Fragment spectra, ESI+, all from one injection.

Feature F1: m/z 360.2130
strong (>30%): 86.096 [C5H12N+]
medium (5-30%): 201.123 [C9H17N2O3+] 183.113 [C9H15N2O2+] 132.102 [C6H14NO2+] 229.119 [C10H17N2O4+] 247.129 [C10H19N2O5+] 69.070 [C5H9+]
weak (<5%): 70.065 157.134 72.081 212.092 67.937
Annotation: Tentatively Leu-Asp-Ile, CCC(C)C(NC(=O)C(CC(=O)O)NC(=O)C(N)CC(C)C)C(=O)O or a related isomer (C16H29N3O6, [M+H]+). Observed at 3.8 min.
Chance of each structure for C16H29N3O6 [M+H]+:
Ile-Asp-Ile, CCC(C)C(N)C(=O)NC(CC(=O)O)C(=O)NC(C(=O)O)C(C)CC (13%)
Leu-Asp-Ile, CCC(C)C(NC(=O)C(CC(=O)O)NC(=O)C(N)CC(C)C)C(=O)O (8%)
Ile-Asp-Leu, CCC(C)C(N)C(=O)NC(CC(=O)O)C(=O)NC(CC(C)C)C(=O)O (6%)
Leu-Asp-Leu, CC(C)CC(N)C(=O)NC(CC(=O)O)C(=O)NC(CC(C)C)C(=O)O (6%)
not listed (67%)

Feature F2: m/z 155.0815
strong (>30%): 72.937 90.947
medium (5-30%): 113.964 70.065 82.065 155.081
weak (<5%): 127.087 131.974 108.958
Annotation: Ion formula probably C7H11N2O2+. Possibly formed in the source. Much of the strong signal is not assigned to this ion. Observed at 3.8 min.

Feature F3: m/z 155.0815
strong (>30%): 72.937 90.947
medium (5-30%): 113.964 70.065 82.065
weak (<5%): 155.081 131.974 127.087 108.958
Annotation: Ion formula probably C7H11N2O2+. Possibly formed in the source. Much of the strong signal is not assigned to this ion. Observed at 3.9 min.

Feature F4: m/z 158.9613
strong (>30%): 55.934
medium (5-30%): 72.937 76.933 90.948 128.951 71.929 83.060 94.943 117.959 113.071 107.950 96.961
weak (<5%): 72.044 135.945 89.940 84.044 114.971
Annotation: Likely inorganic or metal-containing ion. Observed at 3.9 min.

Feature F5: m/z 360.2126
strong (>30%): 86.096 [C5H12N+] 70.065 [C4H8N+] 201.123 [C9H17N2O3+]
medium (5-30%): 183.113 [C9H15N2O2+] 217.134 [C13H17N2O+] 132.102 [C6H14NO2+] 229.119 [C10H17N2O4+] 116.070 [C5H10NO2+] 247.129 [C10H19N2O5+] 120.081 [C8H10N+]
weak (<5%): 141.102 [C7H13N2O+] 156.101 [C8H14NO2+] 157.134 88.039 245.129 212.092
Annotation: Tentatively Leu-Asp-Ile, CCC(C)C(NC(=O)C(CC(=O)O)NC(=O)C(N)CC(C)C)C(=O)O or a related isomer (C16H29N3O6, [M+H]+). Observed at 4.0 min.
Chance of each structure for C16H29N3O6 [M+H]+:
Ile-Asp-Ile, CCC(C)C(N)C(=O)NC(CC(=O)O)C(=O)NC(C(=O)O)C(C)CC (13%)
Leu-Asp-Ile, CCC(C)C(NC(=O)C(CC(=O)O)NC(=O)C(N)CC(C)C)C(=O)O (8%)
Ile-Asp-Leu, CCC(C)C(N)C(=O)NC(CC(=O)O)C(=O)NC(CC(C)C)C(=O)O (6%)
Leu-Asp-Leu, CC(C)CC(N)C(=O)NC(CC(=O)O)C(=O)NC(CC(C)C)C(=O)O (6%)
not listed (67%)

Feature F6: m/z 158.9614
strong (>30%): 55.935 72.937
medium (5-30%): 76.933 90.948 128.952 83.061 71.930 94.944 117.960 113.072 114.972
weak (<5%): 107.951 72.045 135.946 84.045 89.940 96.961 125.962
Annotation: Likely inorganic or metal-containing ion. Observed at 4.0 min.

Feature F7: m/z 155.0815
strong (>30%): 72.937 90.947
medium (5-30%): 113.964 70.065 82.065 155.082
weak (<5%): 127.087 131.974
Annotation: Ion formula probably C7H11N2O2+. Much of the strong signal is not assigned to this ion. Observed at 4.1 min.

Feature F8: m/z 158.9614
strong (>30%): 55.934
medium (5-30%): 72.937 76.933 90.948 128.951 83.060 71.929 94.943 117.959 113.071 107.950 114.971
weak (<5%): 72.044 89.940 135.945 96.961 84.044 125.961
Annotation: Likely inorganic or metal-containing ion. Observed at 4.1 min.

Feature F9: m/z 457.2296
strong (>30%): 197.092 [C9H13N2O3+] 102.055 [C4H8NO2+] 86.096 [C5H12N+] 70.065 [C4H8N+] 84.044 [C4H6NO+]
medium (5-30%): 213.088 [C9H13N2O4+] 127.086 [C6H11N2O+] 132.102 [C6H14NO2+] 326.136 72.081 [C4H10N+] 215.140 197.128 [C10H17N2O2+] 185.092 [C8H13N2O3+] 243.136 298.141 78.046 267.334
Annotation: Ion formula probably C20H33N4O8+. This ion alone may not settle the call. Observed at 4.2 min.

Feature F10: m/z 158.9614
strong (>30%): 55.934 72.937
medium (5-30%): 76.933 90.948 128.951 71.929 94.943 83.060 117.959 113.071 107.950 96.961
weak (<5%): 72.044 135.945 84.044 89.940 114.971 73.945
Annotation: Likely inorganic or metal-containing ion. Observed at 4.2 min.

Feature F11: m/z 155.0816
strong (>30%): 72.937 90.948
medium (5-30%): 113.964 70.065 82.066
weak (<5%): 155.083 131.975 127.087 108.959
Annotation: Ion formula probably C7H11N2O2+. Much of the strong signal is not assigned to this ion. Observed at 4.2 min.

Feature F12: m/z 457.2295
strong (>30%): 72.081 [C4H10N+] 86.096 [C5H12N+]
medium (5-30%): 132.102 [C6H14NO2+] 70.065 [C4H8N+] 229.155 [C11H21N2O3+] 231.170 [C11H23N2O3+] 84.044 [C4H6NO+]
weak (<5%): 298.141 227.067 187.107 326.135 280.130 181.061
Annotation: Ion formula probably C20H33N4O8+. Observed at 4.2 min.

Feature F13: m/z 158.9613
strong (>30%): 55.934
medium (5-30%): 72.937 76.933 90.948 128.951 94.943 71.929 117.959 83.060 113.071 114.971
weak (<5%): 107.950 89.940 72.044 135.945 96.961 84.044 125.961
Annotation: Likely inorganic or metal-containing ion. Observed at 4.3 min.

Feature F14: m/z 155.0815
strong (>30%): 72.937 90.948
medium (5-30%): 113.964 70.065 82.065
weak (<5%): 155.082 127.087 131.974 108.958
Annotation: Ion formula probably C7H11N2O2+. Much of the strong signal is not assigned to this ion. Observed at 4.3 min.

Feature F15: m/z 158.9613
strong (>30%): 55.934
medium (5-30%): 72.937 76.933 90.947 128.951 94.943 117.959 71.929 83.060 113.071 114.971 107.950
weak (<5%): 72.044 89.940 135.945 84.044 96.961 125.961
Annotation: Likely inorganic or metal-containing ion. Observed at 4.3 min.

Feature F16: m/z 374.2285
strong (>30%): 86.096 [C5H12N+]
medium (5-30%): 132.102 [C6H14NO2+] 245.187 [C15H23N3+•] 70.065 [C4H8N+] 243.135 84.044 [C4H6NO+]
weak (<5%): 198.111 170.965 204.813 72.081 69.026 82.089
Annotation: Tentatively CC(C)CC(NC(=O)C(CC(C)C)NC(=O)CCC(N)C(=O)O)C(=O)O or a related isomer (C17H31N3O6, [M+H]+). Class: Carboxylic acids and derivatives. Observed at 4.3 min.
Chance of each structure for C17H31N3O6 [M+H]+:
CC(C)CC(NC(=O)C(CC(C)C)NC(=O)CCC(N)C(=O)O)C(=O)O (41%)
CCCCC(NC(=O)C(CC(C)C)NC(=O)CCC(N)C(=O)O)C(=O)O (4%)
not listed (55%)

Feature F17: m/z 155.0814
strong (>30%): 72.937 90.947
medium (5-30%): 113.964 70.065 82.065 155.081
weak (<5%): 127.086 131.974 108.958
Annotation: Ion formula probably C7H11N2O2+. Much of the strong signal is not assigned to this ion. Observed at 4.4 min.

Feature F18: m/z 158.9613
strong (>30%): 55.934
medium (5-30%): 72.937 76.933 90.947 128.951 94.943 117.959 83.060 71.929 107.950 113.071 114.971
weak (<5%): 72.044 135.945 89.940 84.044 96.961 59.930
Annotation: Likely inorganic or metal-containing ion. Observed at 4.4 min.

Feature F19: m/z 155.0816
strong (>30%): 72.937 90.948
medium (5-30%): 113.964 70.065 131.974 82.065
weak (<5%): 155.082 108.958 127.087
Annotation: Ion formula probably C7H11N2O2+. Much of the strong signal is not assigned to this ion. Observed at 4.4 min.

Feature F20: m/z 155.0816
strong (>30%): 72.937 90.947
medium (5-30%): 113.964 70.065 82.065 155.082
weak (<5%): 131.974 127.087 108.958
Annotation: Ion formula probably C7H11N2O2+. Much of the strong signal is not assigned to this ion. Observed at 4.5 min.

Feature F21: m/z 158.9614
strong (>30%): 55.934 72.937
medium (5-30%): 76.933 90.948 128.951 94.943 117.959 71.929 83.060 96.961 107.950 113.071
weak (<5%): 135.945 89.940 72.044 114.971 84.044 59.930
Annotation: Likely inorganic or metal-containing ion. Observed at 4.5 min.

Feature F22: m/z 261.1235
strong (>30%): 120.081 [C8H10N+] 86.060 [C4H8NO+] 70.065 [C4H8N+] 136.077
medium (5-30%): 107.049 [C7H7O+] 68.050 [C4H6N+] 114.056 [C5H8NO2+] 98.061 [C5H8NO+] 261.124 [precursor]
weak (<5%): 155.083 91.055 [C7H7+] 154.076 55.998 170.071 86.097 115.967 136.171 63.034
Annotation: C14H17N2O3+; most likely C14H16N2O3 as [M+H]+. No structure assigned. A better scan would help confirm this. Observed at 4.6 min.
Chance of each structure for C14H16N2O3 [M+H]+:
cyclo(Phe-4-Hyp), O=C1C(Cc2ccccc2)N=C(O)C2CC(O)CN12 (11%)
cyclo(tyrosyl-prolyl), O=C1NC(Cc2ccc(O)cc2)C(=O)N2CCCC12 (6%)
cyclo(-L-Phe-D-6-Hyp), O=C1C(Cc2ccccc2)N=C(O)C2(O)CCCN12 (6%)
not listed (77%)

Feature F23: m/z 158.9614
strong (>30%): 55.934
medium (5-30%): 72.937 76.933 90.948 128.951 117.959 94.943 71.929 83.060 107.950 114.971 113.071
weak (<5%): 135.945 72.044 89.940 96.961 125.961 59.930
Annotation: Likely inorganic or metal-containing ion. Observed at 4.6 min.

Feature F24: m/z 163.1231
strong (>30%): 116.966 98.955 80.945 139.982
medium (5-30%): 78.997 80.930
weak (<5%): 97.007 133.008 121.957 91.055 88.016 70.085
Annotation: The ion is C10H15N2+. Possibly formed in the source. Much of the strong signal is not assigned to this ion. Observed at 4.7 min.

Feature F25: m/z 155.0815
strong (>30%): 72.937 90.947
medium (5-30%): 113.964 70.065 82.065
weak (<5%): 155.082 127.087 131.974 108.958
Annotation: Ion formula probably C7H11N2O2+. Much of the strong signal is not assigned to this ion. Observed at 4.7 min.

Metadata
Organism: Amycolatopsis japonicum
Mass spectrometer: Orbitrap ID-X
Preparation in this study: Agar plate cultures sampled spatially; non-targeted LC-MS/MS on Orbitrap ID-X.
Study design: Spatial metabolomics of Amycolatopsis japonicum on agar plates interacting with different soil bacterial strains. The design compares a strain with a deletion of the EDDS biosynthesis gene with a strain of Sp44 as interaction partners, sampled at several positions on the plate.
Setting: agar plate
Genotype: EDDS gene deletion mutant
Study: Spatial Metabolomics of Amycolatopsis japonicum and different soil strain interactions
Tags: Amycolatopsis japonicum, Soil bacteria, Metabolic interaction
